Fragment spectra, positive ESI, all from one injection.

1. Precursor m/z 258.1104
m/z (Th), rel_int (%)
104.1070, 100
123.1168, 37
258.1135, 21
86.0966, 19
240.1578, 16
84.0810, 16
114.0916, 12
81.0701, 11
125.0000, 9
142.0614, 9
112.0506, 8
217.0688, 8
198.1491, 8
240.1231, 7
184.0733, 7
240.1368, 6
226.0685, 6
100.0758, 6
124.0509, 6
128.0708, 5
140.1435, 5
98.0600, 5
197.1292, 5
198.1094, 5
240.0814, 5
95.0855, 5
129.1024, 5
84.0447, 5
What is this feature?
Ion formula probably C8H21NO6P+. Observed at 40 s.
Peak formulas, by exact mass: m/z 81.0701 C6H9+ (loss of C2H12NO6P) | m/z 84.0447 C4H6NO+ (loss of C4H15O5P) | m/z 84.0810 C5H10N+ (loss of C3H11O6P) | m/z 86.0966 C5H12N+ (loss of C3H9O6P) | m/z 95.0855 C7H11+ (loss of CH10NO6P) | m/z 98.0600 C5H8NO+ (loss of C3H13O5P) | m/z 100.0758 C5H10NO+ (loss of C3H11O5P) | m/z 104.1070 C5H14NO+ (loss of C3H7O5P) | m/z 114.0916 C6H12NO+ (loss of C2H9O5P) | m/z 125.0000 C2H6O4P+ (loss of C6H15NO2) | m/z 128.0708 C6H10NO2+ (loss of C2H11O4P) | m/z 184.0733 C5H15NO4P+ (loss of C3H6O2)

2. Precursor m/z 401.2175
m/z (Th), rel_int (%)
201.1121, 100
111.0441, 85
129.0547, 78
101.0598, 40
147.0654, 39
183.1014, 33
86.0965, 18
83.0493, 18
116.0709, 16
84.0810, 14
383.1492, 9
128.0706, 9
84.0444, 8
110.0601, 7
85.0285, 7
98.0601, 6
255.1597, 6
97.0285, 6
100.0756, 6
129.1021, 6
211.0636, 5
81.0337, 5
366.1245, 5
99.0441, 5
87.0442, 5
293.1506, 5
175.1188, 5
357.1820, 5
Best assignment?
Possibly a dimer of the ion at 201.1121. Low-mass fragments fit 147.0654 C6H11O4+, 129.1021 C6H13N2O+, 129.0547 C6H9O3+, 128.0706 C6H10NO2+, 116.0709 C5H10NO2+, 111.0441 C6H7O2+, 110.0601 C6H8NO+, 101.0598 C5H9O2+, 100.0756 C5H10NO+, 99.0441 C5H7O2+, 98.0601 C5H8NO+, 97.0285 C5H5O2+, 87.0442 C4H7O2+, 86.0965 C5H12N+, 85.0285 C4H5O2+, 84.0810 C5H10N+, 84.0444 C4H6NO+, 83.0493 C5H7O+, 81.0337 C5H5O+. Often a marker: 86.0965 (leucine or isoleucine immonium); isomers are possible. No confident formula. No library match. Observed at 40 s.

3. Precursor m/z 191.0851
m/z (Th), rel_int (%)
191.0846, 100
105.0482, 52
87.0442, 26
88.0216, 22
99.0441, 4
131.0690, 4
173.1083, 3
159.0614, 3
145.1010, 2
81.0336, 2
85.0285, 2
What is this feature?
Ion C7H15N2O2S+, likely [M+H]+ of C7H14N2O2S; structure open. Observed at 42 s.
Peak formulas, by exact mass: m/z 87.0442 C4H7O2+ (loss of C3H8N2S) | m/z 88.0216 C3H6NS+ (loss of C4H9NO2) | m/z 99.0441 C5H7O2+ (loss of C2H8N2S) | m/z 105.0482 C3H9N2S+ (loss of C4H6O2) | m/z 191.0846 C7H15N2O2S+ precursor

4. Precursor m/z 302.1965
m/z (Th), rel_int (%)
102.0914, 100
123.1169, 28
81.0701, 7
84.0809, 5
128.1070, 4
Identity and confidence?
Ranked ion formulas (unconfirmed): C15H28NO5+ (82% of fragment height). Top candidate: [M+H]+ of C15H27NO5. If C15H28NO5+: main product ions: 123.1169 C9H15+, 102.0914 C5H12NO+, 84.0809 C5H10N+, 81.0701 C6H9+. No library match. Observed at 47 s.

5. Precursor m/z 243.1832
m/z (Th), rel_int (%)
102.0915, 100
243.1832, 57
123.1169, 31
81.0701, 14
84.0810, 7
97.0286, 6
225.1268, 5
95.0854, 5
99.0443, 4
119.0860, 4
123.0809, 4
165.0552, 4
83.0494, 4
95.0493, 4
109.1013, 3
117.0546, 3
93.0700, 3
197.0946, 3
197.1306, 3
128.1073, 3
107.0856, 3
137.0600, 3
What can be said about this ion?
Low-mass fragments fit 123.1169 C9H15+, 102.0915 C5H12NO+, 84.0810 C5H10N+, 81.0701 C6H9+. No confident formula. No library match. Observed at 53 s.

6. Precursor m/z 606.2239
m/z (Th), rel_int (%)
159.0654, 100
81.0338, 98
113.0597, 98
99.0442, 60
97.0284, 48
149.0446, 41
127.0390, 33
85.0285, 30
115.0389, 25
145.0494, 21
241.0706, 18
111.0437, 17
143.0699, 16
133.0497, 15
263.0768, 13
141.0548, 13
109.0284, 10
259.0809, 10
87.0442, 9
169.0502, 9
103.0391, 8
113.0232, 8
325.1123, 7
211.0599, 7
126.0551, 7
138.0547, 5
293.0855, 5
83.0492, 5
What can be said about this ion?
Ion C22H40NO18+, likely [M+NH4]+ of C22H36O18; structure open. Observed at 61 s.
Peak formulas, by exact mass: m/z 81.0338 C5H5O+ | m/z 83.0492 C5H7O+ | m/z 85.0285 C4H5O2+ | m/z 87.0442 C4H7O2+ | m/z 97.0284 C5H5O2+ | m/z 99.0442 C5H7O2+ | m/z 103.0391 C4H7O3+ | m/z 109.0284 C6H5O2+ | m/z 111.0437 C6H7O2+ | m/z 113.0232 C5H5O3+ | m/z 113.0597 C6H9O2+ | m/z 115.0389 C5H7O3+ | m/z 127.0390 C6H7O3+ | m/z 133.0497 C5H9O4+ | m/z 141.0548 C7H9O3+ | m/z 143.0699 C7H11O3+ | m/z 145.0494 C6H9O4+ | m/z 149.0446 C5H9O5+ | m/z 159.0654 C7H11O4+ | m/z 169.0502 C8H9O4+ | m/z 211.0599 C10H11O5+ | m/z 241.0706 C11H13O6+ | m/z 259.0809 C11H15O7+ | m/z 263.0768 C10H15O8+ | m/z 325.1123 C12H21O10+

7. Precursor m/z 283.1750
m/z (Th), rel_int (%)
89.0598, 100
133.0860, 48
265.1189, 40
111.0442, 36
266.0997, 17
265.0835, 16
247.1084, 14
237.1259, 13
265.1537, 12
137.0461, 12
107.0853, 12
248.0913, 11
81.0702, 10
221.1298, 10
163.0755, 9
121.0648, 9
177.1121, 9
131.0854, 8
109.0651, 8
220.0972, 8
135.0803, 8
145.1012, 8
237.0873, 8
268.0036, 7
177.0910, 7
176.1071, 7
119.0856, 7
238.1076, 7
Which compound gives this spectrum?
Low-mass fragments fit 137.0461 C5H5N4O+, 133.0860 C6H13O3+, 89.0598 C4H9O2+, 81.0702 C6H9+. Often a marker: 133.0860 (polyethylene glycol unit), 89.0598 (polyethylene glycol unit); isomers are possible. No confident formula. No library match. Observed at 64 s.

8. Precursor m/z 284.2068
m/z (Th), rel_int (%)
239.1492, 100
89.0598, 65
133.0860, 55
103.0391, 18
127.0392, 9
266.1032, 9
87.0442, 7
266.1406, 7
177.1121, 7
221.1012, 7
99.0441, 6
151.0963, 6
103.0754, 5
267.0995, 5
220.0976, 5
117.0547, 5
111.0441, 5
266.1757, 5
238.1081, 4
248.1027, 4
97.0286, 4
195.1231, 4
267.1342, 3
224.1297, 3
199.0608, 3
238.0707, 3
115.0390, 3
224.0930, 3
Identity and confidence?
Ion C12H30NO6+, likely [M+NH4]+ of C12H26O6; structure open. Likely class: Organooxygen compounds. Observed at 69 s.
Peak formulas, by exact mass: m/z 87.0442 C4H7O2+ (loss of C8H23NO4) | m/z 89.0598 C4H9O2+ (loss of C8H21NO4) | m/z 99.0441 C5H7O2+ (loss of C7H23NO4) | m/z 103.0391 C4H7O3+ (loss of C8H23NO3) | m/z 103.0754 C5H11O2+ (loss of C7H19NO4) | m/z 111.0441 C6H7O2+ (loss of C6H23NO4) | m/z 117.0547 C5H9O3+ (loss of C7H21NO3) | m/z 127.0392 C6H7O3+ (loss of C6H23NO3) | m/z 133.0860 C6H13O3+ (loss of C6H17NO3) | m/z 151.0963 C6H15O4+ (loss of C6H15NO2) | m/z 239.1492 C10H23O6+ (loss of C2H7N)
Chance of each structure for C12H26O6 [M+NH4]+: 3,6,9,12,15-Pentaoxaheptadecan-1-ol, CCOCCOCCOCCOCCOCCO, p=41% | other, p=59%

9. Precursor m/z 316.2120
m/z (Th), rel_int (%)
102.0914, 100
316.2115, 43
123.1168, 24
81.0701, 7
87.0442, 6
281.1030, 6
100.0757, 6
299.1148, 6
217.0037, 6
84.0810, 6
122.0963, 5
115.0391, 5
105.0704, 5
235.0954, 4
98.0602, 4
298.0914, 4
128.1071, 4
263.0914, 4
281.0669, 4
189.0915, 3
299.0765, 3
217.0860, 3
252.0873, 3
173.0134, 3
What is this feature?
Ion C16H30NO5+, likely [M+H]+ of C16H29NO5; structure open. Observed at 100 s.
Peak formulas, by exact mass: m/z 81.0701 C6H9+ | m/z 84.0810 C5H10N+ | m/z 87.0442 C4H7O2+ | m/z 98.0602 C5H8NO+ | m/z 100.0757 C5H10NO+ | m/z 102.0914 C5H12NO+ | m/z 105.0704 C8H9+ | m/z 115.0391 C5H7O3+ | m/z 122.0963 C8H12N+ (loss of C8H18O5) | m/z 123.1168 C9H15+ (loss of C7H15NO5) | m/z 316.2115 C16H30NO5+ precursor

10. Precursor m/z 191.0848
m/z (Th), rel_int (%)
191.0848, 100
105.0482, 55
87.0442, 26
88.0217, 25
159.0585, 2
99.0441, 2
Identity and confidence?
Ion C7H15N2O2S+, likely [M+H]+ of C7H14N2O2S; structure open. Observed at 112 s.
Peak formulas, by exact mass: m/z 87.0442 C4H7O2+ (loss of C3H8N2S) | m/z 88.0217 C3H6NS+ (loss of C4H9NO2) | m/z 105.0482 C3H9N2S+ (loss of C4H6O2) | m/z 159.0585 C6H11N2OS+ (loss of CH4O) | m/z 191.0848 C7H15N2O2S+ precursor

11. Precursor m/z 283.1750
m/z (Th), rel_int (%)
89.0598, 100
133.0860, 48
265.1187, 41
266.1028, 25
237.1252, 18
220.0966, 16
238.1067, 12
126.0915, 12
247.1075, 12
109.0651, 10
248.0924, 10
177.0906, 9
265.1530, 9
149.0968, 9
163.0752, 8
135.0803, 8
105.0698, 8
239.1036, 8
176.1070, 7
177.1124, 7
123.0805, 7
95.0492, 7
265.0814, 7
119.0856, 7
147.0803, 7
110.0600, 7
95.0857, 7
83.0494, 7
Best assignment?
Low-mass fragments fit 133.0860 C6H13O3+, 126.0915 C7H12NO+, 110.0600 C6H8NO+, 89.0598 C4H9O2+, 83.0494 C5H7O+. Often a marker: 133.0860 (polyethylene glycol unit), 89.0598 (polyethylene glycol unit); isomers are possible. No confident formula. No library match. Observed at 117 s.

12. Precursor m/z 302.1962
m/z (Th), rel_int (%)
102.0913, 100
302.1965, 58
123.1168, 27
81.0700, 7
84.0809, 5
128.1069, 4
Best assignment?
Tentatively CC1(C)CC(OC(=O)CCC(=O)O)CC(C)(C)N1CCO or a related isomer (C15H27NO5, [M+H]+). Observed at 139 s.
Peak formulas, by exact mass: m/z 81.0700 C6H9+ | m/z 84.0809 C5H10N+ | m/z 102.0913 C5H12NO+ | m/z 123.1168 C9H15+ (loss of C6H13NO5) | m/z 302.1965 C15H28NO5+ precursor
Chance of each structure for C15H27NO5 [M+H]+: CC1(C)CC(OC(=O)CCC(=O)O)CC(C)(C)N1CCO, p=38% | CC1(C)CC(O)CC(C)(C)N1CCOC(=O)CCC(=O)O, p=5% | CCON1C(C)(C)CC(OC(=O)CCC(=O)O)CC1(C)C, p=4% | CC(O)N1C(C)(C)CC(OC(=O)CCC(=O)O)CC1(C)C, p=3% | other, p=50%

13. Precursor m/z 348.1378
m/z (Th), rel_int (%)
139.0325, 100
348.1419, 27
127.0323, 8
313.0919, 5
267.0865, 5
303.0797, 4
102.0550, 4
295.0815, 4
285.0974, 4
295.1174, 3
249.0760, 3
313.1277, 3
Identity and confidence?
Ranked ion formulas (unconfirmed): C17H22N3O3S+ (45% of fragment height). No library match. Observed at 142 s.

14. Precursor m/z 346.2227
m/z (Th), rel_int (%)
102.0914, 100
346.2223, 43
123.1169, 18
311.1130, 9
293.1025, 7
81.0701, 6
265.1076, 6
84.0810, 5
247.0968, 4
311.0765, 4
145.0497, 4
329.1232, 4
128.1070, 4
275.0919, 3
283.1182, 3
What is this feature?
Ion C17H32NO6+, likely [M+H]+ of C17H31NO6; structure open. Observed at 156 s.
Peak formulas, by exact mass: m/z 81.0701 C6H9+ | m/z 84.0810 C5H10N+ | m/z 102.0914 C5H12NO+ | m/z 123.1169 C9H15+ | m/z 145.0497 C6H9O4+ | m/z 346.2223 C17H32NO6+ precursor

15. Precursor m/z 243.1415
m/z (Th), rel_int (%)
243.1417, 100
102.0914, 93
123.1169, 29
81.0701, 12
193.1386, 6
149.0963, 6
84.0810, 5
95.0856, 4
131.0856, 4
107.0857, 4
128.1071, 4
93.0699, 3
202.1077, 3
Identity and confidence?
Low-mass fragments fit 123.1169 C9H15+, 102.0914 C5H12NO+, 84.0810 C5H10N+, 81.0701 C6H9+. No confident formula. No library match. Observed at 175 s.

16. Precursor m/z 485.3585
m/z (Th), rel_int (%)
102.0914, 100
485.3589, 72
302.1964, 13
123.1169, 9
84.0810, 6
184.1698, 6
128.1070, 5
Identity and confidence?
Tentatively CC1(C)CC(OC(=O)CCC(=O)OC2CC(C)(C)N(CCO)C(C)(C)C2)CC(C)(C)N1CCO (C26H48N2O6, [M+H]+). Likely class: Piperidines. Observed at 194 s.
Peak formulas, by exact mass: m/z 84.0810 C5H10N+ | m/z 102.0914 C5H12NO+ | m/z 123.1169 C9H15+ | m/z 128.1070 C7H14NO+ | m/z 184.1698 C11H22NO+ | m/z 302.1964 C15H28NO5+ (loss of C11H21NO) | m/z 485.3589 C26H49N2O6+ precursor
Chance of each structure for C26H48N2O6 [M+H]+: CC1(C)CC(OC(=O)CCC(=O)OC2CC(C)(C)N(CCO)C(C)(C)C2)CC(C)(C)N1CCO, p=58% | CCON1C(C)(C)CC(OC(=O)CCC(=O)OC2CC(C)(C)N(OCC)C(C)(C)C2)CC1(C)C, p=4% | other, p=38%

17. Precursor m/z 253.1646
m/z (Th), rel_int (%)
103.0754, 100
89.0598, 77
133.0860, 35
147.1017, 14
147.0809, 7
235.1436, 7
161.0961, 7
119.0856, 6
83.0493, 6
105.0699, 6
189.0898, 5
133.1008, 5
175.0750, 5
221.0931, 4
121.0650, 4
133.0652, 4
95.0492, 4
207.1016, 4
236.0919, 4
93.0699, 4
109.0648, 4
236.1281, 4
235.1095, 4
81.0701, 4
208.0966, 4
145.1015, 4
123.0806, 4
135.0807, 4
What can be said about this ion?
Tentatively 2,5,8,11,14-Pentaoxahexadecan-16-ol, COCCOCCOCCOCCOCCO or a related isomer (C11H24O6, [M+H]+). Likely class: Organooxygen compounds. Observed at 202 s.
Peak formulas, by exact mass: m/z 83.0493 C5H7O+ (loss of C6H18O5) | m/z 89.0598 C4H9O2+ (loss of C7H16O4) | m/z 95.0492 C6H7O+ (loss of C5H18O5) | m/z 103.0754 C5H11O2+ (loss of C6H14O4) | m/z 105.0699 C8H9+ (loss of C3H16O6) | m/z 119.0856 C9H11+ (loss of C2H14O6) | m/z 121.0650 C8H9O+ (loss of C3H16O5) | m/z 133.0652 C9H9O+ (loss of C2H16O5) | m/z 133.0860 C6H13O3+ (loss of C5H12O3) | m/z 133.1008 C10H13+ (loss of CH12O6) | m/z 147.1017 C7H15O3+ (loss of C4H10O3)
Chance of each structure for C11H24O6 [M+H]+: 2,5,8,11,14-Pentaoxahexadecan-16-ol, COCCOCCOCCOCCOCCO, p=21% | other, p=79%

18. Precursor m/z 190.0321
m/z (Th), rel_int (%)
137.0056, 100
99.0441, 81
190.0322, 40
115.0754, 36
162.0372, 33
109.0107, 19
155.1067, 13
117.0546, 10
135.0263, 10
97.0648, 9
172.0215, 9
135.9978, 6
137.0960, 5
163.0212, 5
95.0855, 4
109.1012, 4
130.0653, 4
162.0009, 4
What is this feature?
Ion formula probably C10H8NOS+. Observed at 213 s.
Peak formulas, by exact mass: m/z 109.0107 C6H5S+ (loss of C4H3NO) | m/z 135.0263 C8H7S+ (loss of C2HNO) | m/z 137.0056 C7H5OS+ (loss of C3H3N) | m/z 162.0372 C9H8NS+ (loss of CO) | m/z 163.0212 C9H7OS+ (loss of HCN) | m/z 172.0215 C10H6NS+ (loss of H2O) | m/z 190.0322 C10H8NOS+ precursor

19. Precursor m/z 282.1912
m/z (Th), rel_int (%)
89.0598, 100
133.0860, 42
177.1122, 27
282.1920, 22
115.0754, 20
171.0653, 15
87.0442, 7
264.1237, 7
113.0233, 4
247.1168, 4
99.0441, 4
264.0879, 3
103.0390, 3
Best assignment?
[M+NH4]+ of C12H24O6, probably 18-Crown-6, C1COCCOCCOCCOCCOCCO1. Likely class: Organooxygen compounds. Observed at 218 s.
Peak formulas, by exact mass: m/z 87.0442 C4H7O2+ (loss of C8H21NO4) | m/z 89.0598 C4H9O2+ (loss of C8H19NO4) | m/z 113.0233 C5H5O3+ (loss of C7H23NO3) | m/z 115.0754 C6H11O2+ (loss of C6H17NO4) | m/z 133.0860 C6H13O3+ (loss of C6H15NO3) | m/z 177.1122 C8H17O4+ (loss of C4H11NO2) | m/z 282.1920 C12H28NO6+ precursor
Chance of each structure for C12H24O6 [M+NH4]+: 18-Crown-6, C1COCCOCCOCCOCCOCCO1, p=76% | other, p=24%

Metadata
Source given for the study: environmental samples
Mass spectrometer: Q Exactive
Study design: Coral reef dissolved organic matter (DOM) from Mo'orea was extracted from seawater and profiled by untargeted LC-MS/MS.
Setting: coral reef, Mo'orea
Material: seawater DOM (PPL extract)
Method: Q Exactive LC-MS/MS, PPL extract
Title: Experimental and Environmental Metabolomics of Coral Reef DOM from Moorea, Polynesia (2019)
